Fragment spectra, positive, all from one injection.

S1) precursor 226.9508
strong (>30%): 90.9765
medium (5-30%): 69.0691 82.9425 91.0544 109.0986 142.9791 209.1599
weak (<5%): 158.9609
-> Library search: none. No confident formula. Elutes at 94 s.

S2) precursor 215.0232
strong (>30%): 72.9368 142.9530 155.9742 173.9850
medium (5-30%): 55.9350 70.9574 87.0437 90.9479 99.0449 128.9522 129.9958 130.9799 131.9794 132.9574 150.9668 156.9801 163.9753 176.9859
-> Likely inorganic or metal-containing ion. Elutes at 150 s.

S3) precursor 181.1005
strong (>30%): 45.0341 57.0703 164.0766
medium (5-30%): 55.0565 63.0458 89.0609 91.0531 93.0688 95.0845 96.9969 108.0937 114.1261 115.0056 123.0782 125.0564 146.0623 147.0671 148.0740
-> Best ion formula, uncertain: C6H17N2O2S+. This spectrum alone may not be enough to confirm it. Elutes at 292 s.

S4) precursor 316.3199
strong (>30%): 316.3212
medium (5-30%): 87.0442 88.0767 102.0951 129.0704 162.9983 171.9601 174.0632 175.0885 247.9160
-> Best ion formula, uncertain: C19H42NO2+. Elutes at 321 s.

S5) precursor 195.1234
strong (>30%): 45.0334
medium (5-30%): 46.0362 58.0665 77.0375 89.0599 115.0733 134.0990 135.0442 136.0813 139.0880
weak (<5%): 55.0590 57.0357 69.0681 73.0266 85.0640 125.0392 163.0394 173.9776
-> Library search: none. Tentative formulas, best first: C8H19O5+, score 0.13. Small ions: 89.0599 C4H9O2+, 45.0334 C2H5O+. Elutes at 360 s.

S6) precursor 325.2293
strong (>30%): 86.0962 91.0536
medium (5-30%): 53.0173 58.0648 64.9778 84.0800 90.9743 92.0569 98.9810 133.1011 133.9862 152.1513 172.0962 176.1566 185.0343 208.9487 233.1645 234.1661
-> Likely Denatonium, CC[N+](CC)(CC(=O)Nc1c(C)cccc1C)Cc1ccccc1 (C21H29N2O, [M]+). Likely class: Carboxylic acids and derivatives. Elutes at 689 s.
Ranked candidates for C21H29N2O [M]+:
  Denatonium, CC[N+](CC)(CC(=O)Nc1c(C)cccc1C)Cc1ccccc1: 0.85
  other: 0.15

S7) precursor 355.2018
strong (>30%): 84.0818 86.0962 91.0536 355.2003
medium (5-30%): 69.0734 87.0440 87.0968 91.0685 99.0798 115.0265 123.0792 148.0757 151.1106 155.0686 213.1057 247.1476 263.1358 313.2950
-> Best ion formula, uncertain: C21H27N2O3+. Elutes at 948 s.

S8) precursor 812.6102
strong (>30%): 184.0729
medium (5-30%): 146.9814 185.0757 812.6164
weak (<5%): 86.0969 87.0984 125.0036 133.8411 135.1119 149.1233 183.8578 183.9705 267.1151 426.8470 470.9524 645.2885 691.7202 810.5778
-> Likely the lipid PC 38:3 (C46H86NO8P, [M+H]+). This scan alone may not settle the call. Elutes at 1026 s.

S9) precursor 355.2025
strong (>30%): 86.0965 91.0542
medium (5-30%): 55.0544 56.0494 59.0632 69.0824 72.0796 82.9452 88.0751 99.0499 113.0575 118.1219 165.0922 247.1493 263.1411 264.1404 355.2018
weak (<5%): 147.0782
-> Best ion formula, uncertain: C21H27N2O3+. This scan alone may not settle the call. Elutes at 1104 s.

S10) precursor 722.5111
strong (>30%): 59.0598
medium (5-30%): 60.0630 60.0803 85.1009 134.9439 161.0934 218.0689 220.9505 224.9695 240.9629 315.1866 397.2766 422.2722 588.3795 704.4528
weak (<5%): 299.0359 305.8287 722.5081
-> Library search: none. No confident formula. Small ions: 85.1009 C6H13+, 60.0803 C3H10N+, 59.0598 C2H7N2+. Elutes at 1196 s.

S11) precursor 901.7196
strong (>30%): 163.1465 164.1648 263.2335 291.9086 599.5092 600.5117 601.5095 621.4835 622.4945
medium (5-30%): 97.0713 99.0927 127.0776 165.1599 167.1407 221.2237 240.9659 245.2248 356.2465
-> Best ion formula, uncertain: C57H98NaO6+. Elutes at 1252 s.

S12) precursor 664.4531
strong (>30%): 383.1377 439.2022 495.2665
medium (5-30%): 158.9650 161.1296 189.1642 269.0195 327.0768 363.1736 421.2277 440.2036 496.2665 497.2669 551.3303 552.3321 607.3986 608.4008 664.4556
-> Likely Tris(2,4-di-tert-butylphenyl)phosphate, CC(C)(C)c1ccc(OP(=O)(Oc2ccc(C(C)(C)C)cc2C(C)(C)C)Oc2ccc(C(C)(C)C)cc2C(C)(C)C)c(C(C)(C)C)c1 (C42H63O4P, [M+H]+). Likely class: Organic phosphoric acids and derivatives. What was isolated is the M+1 isotope of that ion. Elutes at 1337 s.

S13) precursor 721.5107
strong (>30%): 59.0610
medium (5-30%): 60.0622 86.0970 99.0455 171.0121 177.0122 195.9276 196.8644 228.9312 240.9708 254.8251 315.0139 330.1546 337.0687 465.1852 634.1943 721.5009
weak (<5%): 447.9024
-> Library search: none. No confident formula. Small ions: 86.0970 C5H12N+, 59.0610 C2H7N2+. Elutes at 1396 s.

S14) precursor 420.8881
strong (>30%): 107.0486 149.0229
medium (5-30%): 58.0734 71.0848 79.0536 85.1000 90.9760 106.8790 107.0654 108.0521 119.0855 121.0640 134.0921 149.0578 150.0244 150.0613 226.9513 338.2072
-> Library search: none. No confident formula. Small ions: 119.0855 C9H11+, 85.1000 C6H13+, 79.0536 C6H7+, 71.0848 C5H11+. Elutes at 1570 s.

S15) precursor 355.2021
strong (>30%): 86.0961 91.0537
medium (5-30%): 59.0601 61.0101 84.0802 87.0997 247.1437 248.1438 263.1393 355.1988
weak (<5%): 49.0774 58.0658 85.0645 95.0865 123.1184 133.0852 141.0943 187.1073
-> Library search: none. Tentative formulas, best first: C18H31N2O3S+, score 0.12; C21H27N2O3+, score 0.09. Small ions: 91.0537 C7H7+, 86.0961 C5H12N+, 84.0802 C5H10N+, 59.0601 C2H7N2+. Possible markers: 91.0537 (benzyl or tropylium), 86.0961 (leucine or isoleucine immonium). Elutes at 1600 s.

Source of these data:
Source: Nepenthes x ventrata
Instrument: Bruker Daltonics maXis series
Material: pitcher tissue
Treatment: untreated (no prey)
Extract: non-polar (MTBE)
Method: diluted 1:10 injection, positive mode
Time: 72 h
Title: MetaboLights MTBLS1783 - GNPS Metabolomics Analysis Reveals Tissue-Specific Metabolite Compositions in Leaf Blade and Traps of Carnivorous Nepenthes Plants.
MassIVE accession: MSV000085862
